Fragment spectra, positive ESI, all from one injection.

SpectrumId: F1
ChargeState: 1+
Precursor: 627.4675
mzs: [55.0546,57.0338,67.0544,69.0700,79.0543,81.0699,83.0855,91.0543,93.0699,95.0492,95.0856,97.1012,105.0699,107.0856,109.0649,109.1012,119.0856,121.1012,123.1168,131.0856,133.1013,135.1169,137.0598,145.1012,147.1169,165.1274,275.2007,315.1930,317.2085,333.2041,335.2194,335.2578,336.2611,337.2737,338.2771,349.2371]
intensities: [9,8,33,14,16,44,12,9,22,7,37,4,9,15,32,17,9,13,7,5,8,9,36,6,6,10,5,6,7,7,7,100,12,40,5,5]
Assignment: Candidate ion formulas, none certain: C32H67O11+, score 0.70. Top candidate: [M+H]+ of C32H66O11. Assuming C32H67O11+: assigned ions: 337.2737 C21H37O3+, 335.2578 C21H35O3+, 275.2007 C18H27O2+, 165.1274 C11H17O+, 147.1169 C11H15+, 145.1012 C11H13+, 137.0598 C8H9O2+, 135.1169 C10H15+, 131.0856 C10H11+, 123.1168 C9H15+, 119.0856 C9H11+, 109.1012 C8H13+, 109.0649 C7H9O+, 107.0856 C8H11+, 105.0699 C8H9+, 97.1012 C7H13+, 95.0856 C7H11+, 95.0492 C6H7O+, 93.0699 C7H9+, 91.0543 C7H7+, 83.0855 C6H11+, 81.0699 C6H9+, 79.0543 C6H7+, 69.0700 C5H9+, 67.0544 C5H7+, 57.0338 C3H5O+, 55.0546 C4H7+. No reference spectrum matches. Observed at 9.2 min.

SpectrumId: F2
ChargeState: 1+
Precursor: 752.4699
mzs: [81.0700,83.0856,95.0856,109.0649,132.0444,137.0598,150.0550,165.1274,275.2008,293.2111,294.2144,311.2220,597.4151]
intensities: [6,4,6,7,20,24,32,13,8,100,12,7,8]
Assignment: Candidate ion formulas, none certain: C37H71NO12P+, score 0.51; C39H66N3O11+, score 0.34. Assuming C37H71NO12P+: fragments: 311.2220 C18H31O4+, 293.2111 C18H29O3+, 275.2008 C18H27O2+, 165.1274 C11H17O+, 150.0550 C8H8NO2+, 137.0598 C8H9O2+, 132.0444 C8H6NO+, 109.0649 C7H9O+, 95.0856 C7H11+, 83.0856 C6H11+, 81.0700 C6H9+. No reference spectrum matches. Observed at 9.2 min.

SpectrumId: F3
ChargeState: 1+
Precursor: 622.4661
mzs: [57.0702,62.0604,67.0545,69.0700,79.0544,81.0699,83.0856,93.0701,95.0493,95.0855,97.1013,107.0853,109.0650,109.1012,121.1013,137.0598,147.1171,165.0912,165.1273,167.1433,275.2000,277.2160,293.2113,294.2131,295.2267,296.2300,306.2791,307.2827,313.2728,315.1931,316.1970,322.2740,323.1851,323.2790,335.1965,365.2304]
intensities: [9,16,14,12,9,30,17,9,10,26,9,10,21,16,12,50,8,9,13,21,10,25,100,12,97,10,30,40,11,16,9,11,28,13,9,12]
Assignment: Fragments with one fitting formula: 167.1433 C11H19O+, 165.1273 C11H17O+, 165.0912 C10H13O2+, 147.1171 C11H15+, 109.1012 C8H13+, 109.0650 C7H9O+, 107.0853 C8H11+, 97.1013 C7H13+, 95.0855 C7H11+, 95.0493 C6H7O+, 93.0701 C7H9+, 83.0856 C6H11+, 81.0699 C6H9+, 79.0544 C6H7+, 69.0700 C5H9+, 67.0545 C5H7+, 62.0604 C2H8NO+, 57.0702 C4H9+. Candidate ion formulas, none certain: C34H65NNaO7+, score 0.10. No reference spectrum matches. Observed at 9.3 min.

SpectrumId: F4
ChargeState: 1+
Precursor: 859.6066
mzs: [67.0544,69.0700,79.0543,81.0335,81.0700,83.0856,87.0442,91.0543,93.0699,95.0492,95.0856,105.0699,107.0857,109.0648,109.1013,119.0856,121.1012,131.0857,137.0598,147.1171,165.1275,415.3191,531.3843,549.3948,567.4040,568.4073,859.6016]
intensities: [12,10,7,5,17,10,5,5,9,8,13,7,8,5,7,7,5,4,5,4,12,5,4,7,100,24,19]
assignment: ["C5H7+","C5H9+","C6H7+","C5H5O+","C6H9+","C6H11+","C4H7O2+","C7H7+","C7H9+","C6H7O+","C7H11+","C8H9+","C8H11+","C7H9O+","C8H13+","C9H11+",null,"C10H11+","C8H9O2+","C11H15+","C11H17O+","C25H44NaO3+","C36H51O3+","C36H53O4+",null,null,"C52H84NaO8+ precursor"]
Assignment: Ion formula probably C52H84NaO8+. This ion alone may not settle the call. Observed at 9.5 min.

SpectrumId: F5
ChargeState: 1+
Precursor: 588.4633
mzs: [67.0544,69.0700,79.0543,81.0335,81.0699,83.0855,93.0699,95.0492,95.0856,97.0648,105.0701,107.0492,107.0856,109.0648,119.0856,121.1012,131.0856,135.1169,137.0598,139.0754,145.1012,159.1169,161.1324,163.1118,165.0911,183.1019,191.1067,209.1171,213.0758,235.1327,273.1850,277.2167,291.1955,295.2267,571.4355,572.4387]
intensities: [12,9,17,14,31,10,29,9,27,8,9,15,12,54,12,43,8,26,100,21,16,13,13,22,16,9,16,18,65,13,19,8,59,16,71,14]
assignment: ["C5H7+","C5H9+","C6H7+","C5H5O+","C6H9+","C6H11+","C7H9+","C6H7O+","C7H11+","C6H9O+","C8H9+","C7H7O+","C8H11+","C7H9O+","C9H11+",null,"C10H11+","C10H15+","C8H9O2+","C8H11O2+","C11H13+","C12H15+","C12H17+","C11H15O+","C10H13O2+","C10H15O3+","C12H15O2+","C12H17O3+","C10H13O5+","C14H19O3+","C18H25O2+","C18H29O2+","C18H27O3+","C18H31O3+","C36H59O5+ (loss of NH3)",null]
Assignment: Ion formula probably C36H62NO5+. This ion alone may not settle the call. Observed at 9.5 min.

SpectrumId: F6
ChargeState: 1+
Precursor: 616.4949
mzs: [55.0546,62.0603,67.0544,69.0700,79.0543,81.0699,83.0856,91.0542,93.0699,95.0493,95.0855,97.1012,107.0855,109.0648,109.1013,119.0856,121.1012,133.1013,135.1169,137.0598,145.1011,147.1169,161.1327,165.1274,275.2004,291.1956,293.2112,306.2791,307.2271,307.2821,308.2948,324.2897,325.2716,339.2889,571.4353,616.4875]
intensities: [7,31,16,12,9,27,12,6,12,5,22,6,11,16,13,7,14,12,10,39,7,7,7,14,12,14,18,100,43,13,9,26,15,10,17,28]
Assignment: Candidate ion formulas, none certain: C38H66NO5+, score 0.53. Assuming C38H66NO5+: peaks explained: 571.4353 C36H59O5+, 339.2889 C21H39O3+, 324.2897 C20H38NO2+, 308.2948 C20H38NO+, 307.2271 C19H31O3+, 306.2791 C20H36NO+, 293.2112 C18H29O3+, 291.1956 C18H27O3+, 275.2004 C18H27O2+, 165.1274 C11H17O+, 161.1327 C12H17+, 147.1169 C11H15+, 145.1011 C11H13+, 137.0598 C8H9O2+, 135.1169 C10H15+, 119.0856 C9H11+, 109.1013 C8H13+, 109.0648 C7H9O+, 107.0855 C8H11+, 97.1012 C7H13+, 95.0855 C7H11+, 95.0493 C6H7O+, 93.0699 C7H9+, 91.0542 C7H7+, 83.0856 C6H11+, 81.0699 C6H9+, 79.0543 C6H7+, 69.0700 C5H9+, 67.0544 C5H7+, 55.0546 C4H7+. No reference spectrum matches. Observed at 9.6 min.

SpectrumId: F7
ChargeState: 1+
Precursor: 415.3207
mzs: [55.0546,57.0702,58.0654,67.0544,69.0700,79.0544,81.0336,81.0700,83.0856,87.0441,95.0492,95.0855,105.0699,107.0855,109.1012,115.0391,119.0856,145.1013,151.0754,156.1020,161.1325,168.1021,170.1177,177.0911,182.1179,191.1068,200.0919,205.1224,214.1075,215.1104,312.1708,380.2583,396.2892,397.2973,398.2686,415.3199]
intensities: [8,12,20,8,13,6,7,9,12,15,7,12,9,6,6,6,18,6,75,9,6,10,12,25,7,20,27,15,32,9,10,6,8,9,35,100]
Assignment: Fragments with one fitting formula: 170.1177 C9H16NO2+, 168.1021 C9H14NO2+, 161.1325 C12H17+, 156.1020 C8H14NO2+, 145.1013 C11H13+, 119.0856 C9H11+, 115.0391 C5H7O3+, 109.1012 C8H13+, 107.0855 C8H11+, 105.0699 C8H9+, 95.0855 C7H11+, 95.0492 C6H7O+, 87.0441 C4H7O2+, 83.0856 C6H11+, 81.0700 C6H9+, 81.0336 C5H5O+, 79.0544 C6H7+, 69.0700 C5H9+, 67.0544 C5H7+, 58.0654 C3H8N+, 57.0702 C4H9+, 55.0546 C4H7+. No confident formula. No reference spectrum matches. Observed at 9.7 min.

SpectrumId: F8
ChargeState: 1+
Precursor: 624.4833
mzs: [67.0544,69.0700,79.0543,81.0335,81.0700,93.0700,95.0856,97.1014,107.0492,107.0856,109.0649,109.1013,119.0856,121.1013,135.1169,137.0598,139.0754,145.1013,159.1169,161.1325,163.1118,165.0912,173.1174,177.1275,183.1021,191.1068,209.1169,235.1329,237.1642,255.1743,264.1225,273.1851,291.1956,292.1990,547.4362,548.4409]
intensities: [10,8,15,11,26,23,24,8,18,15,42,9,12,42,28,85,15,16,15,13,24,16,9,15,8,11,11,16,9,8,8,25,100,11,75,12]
assignment: ["C5H7+","C5H9+","C6H7+","C5H5O+","C6H9+","C7H9+","C7H11+","C7H13+","C7H7O+","C8H11+","C7H9O+","C8H13+","C9H11+",null,"C10H15+","C8H9O2+","C8H11O2+","C11H13+","C12H15+","C12H17+","C11H15O+","C10H13O2+","C9H17O3+","C12H17O+","C10H15O3+","C12H15O2+","C12H17O3+","C14H19O3+","C18H21+","C18H23O+","C14H18NO4+","C18H25O2+","C18H27O3+",null,"C34H59O5+ (loss of C2H7NO2)",null]
Assignment: Ion formula probably C36H66NO7+. Observed at 9.7 min.

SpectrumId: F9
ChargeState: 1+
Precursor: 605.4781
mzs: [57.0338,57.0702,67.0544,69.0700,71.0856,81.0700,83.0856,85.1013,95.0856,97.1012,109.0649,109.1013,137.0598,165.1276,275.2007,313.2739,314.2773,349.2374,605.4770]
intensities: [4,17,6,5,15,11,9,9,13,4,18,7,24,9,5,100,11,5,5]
assignment: ["C3H5O+","C4H9+","C5H7+","C5H9+","C5H11+","C6H9+","C6H11+","C6H13+","C7H11+","C7H13+","C7H9O+","C8H13+","C8H9O2+","C11H17O+","C18H27O2+","C19H37O3+",null,"C21H33O4+","C37H65O6+ precursor"]
Assignment: Ion formula probably C37H65O6+. Observed at 9.7 min.

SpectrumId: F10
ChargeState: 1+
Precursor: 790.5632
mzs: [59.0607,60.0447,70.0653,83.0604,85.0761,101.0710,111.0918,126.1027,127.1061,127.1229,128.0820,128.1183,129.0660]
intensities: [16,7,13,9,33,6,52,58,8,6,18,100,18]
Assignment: Fragments with one fitting formula: 129.0660 C5H9N2O2+, 128.1183 C6H14N3+, 128.0820 C5H10N3O+, 127.1229 C7H15N2+, 126.1027 C6H12N3+, 111.0918 C6H11N2+, 101.0710 C4H9N2O+, 85.0761 C4H9N2+, 83.0604 C4H7N2+, 70.0653 C4H8N+, 60.0447 C2H6NO+, 59.0607 C2H7N2+. No confident formula. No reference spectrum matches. Observed at 11.2 min.

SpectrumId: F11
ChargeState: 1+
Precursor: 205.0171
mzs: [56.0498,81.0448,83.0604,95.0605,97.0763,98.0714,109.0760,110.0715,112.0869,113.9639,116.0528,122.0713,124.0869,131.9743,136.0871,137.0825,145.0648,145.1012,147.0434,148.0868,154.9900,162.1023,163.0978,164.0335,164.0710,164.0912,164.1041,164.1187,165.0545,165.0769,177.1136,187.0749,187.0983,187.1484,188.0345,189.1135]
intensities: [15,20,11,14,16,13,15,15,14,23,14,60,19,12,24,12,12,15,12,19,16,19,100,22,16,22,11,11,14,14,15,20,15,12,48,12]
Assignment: No confident formula. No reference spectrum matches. Observed at 11.6 min.

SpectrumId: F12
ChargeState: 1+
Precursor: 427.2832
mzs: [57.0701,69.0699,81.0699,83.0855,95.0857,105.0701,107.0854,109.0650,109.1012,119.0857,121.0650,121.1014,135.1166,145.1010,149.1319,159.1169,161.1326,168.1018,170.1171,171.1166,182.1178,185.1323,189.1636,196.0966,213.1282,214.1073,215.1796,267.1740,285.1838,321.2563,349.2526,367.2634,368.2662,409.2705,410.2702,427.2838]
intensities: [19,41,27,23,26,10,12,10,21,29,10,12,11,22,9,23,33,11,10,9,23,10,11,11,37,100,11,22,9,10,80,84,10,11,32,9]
assignment: ["C4H9+","C5H9+","C6H9+","C6H11+","C7H11+","C8H9+","C8H11+","C7H9O+","C8H13+","C9H11+","C8H9O+",null,"C10H15+","C11H13+","C11H17+","C12H15+","C12H17+",null,null,"C13H15+",null,"C14H17+","C14H21+",null,"C15H17O+",null,"C16H23+","C19H23O+ (loss of C8H16O3)",null,null,"C25H33O+ (loss of C2H6O3)","C25H35O2+ (loss of C2H4O2)",null,null,null,"C27H39O4+ precursor"]
Assignment: Composition C27H39O4+; not identified further. Observed at 11.8 min.

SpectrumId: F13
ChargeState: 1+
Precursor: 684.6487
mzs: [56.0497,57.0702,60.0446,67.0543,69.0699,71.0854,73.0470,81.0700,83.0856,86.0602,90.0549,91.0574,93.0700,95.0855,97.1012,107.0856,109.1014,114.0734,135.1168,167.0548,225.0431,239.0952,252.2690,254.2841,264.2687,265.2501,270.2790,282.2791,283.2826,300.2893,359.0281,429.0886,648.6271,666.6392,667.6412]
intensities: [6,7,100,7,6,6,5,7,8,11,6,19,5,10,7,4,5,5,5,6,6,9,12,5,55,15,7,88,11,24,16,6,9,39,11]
assignment: ["C3H6N+","C4H9+","C2H6NO+","C5H7+","C5H9+","C5H11+",null,"C6H9+","C6H11+","C4H8NO+","C3H8NO2+",null,"C7H9+","C7H11+","C7H13+","C8H11+","C8H13+",null,"C10H15+",null,null,null,"C17H34N+","C17H36N+","C18H34N+",null,"C17H36NO+","C18H36NO+",null,"C18H38NO2+",null,null,"C42H82NO3+ (loss of 2 H2O)","C42H84NO4+ (loss of H2O)",null]
Assignment: Ion C42H86NO5+, likely [M+H]+ of C42H85NO5; structure open. Observed at 11.9 min.

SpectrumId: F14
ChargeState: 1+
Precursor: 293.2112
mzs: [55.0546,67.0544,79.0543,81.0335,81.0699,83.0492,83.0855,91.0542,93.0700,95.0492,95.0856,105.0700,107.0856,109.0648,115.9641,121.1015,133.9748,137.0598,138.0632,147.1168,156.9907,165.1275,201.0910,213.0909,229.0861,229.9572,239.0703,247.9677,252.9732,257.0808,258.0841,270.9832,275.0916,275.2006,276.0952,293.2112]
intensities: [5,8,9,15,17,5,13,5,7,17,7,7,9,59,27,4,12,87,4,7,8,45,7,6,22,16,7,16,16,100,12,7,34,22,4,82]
assignment: ["C4H7+","C5H7+","C6H7+","C5H5O+","C6H9+","C5H7O+","C6H11+","C7H7+","C7H9+","C6H7O+ (loss of C12H22O2)","C7H11+ (loss of C11H18O3)","C8H9+ (loss of C10H20O3)","C8H11+ (loss of C10H18O3)","C7H9O+ (loss of C11H20O2)",null,null,null,"C8H9O2+ (loss of C10H20O)",null,"C11H15+ (loss of C7H14O3)",null,"C11H17O+ (loss of C7H12O2)",null,null,null,null,null,null,null,null,null,null,null,"C18H27O2+ (loss of H2O)",null,"C18H29O3+ precursor"]
Assignment: Ion formula probably C18H29O3+. Observed at 12.1 min.

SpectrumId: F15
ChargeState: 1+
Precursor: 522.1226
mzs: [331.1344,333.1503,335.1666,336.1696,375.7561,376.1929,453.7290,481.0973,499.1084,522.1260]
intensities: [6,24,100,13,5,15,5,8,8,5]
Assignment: Candidate ion formulas, none certain: C22H29NNaO8S2+, score 0.08. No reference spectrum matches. Observed at 12.4 min.

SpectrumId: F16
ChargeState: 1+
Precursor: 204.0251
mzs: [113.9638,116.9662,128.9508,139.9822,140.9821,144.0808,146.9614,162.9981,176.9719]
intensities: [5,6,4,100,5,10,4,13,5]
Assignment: Likely inorganic or metal-containing ion. Observed at 12.5 min.

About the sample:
Source: Alternaria
Instrument: Q Exactive
Study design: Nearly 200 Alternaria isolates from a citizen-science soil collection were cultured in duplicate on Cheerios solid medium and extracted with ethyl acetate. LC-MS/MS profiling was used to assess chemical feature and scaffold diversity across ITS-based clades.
Extract: ethyl acetate
Material: fungal culture extract
Method: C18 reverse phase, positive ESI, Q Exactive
Time: 3 weeks
Data set: Chemical and Genetic Fungal Diversity
Repository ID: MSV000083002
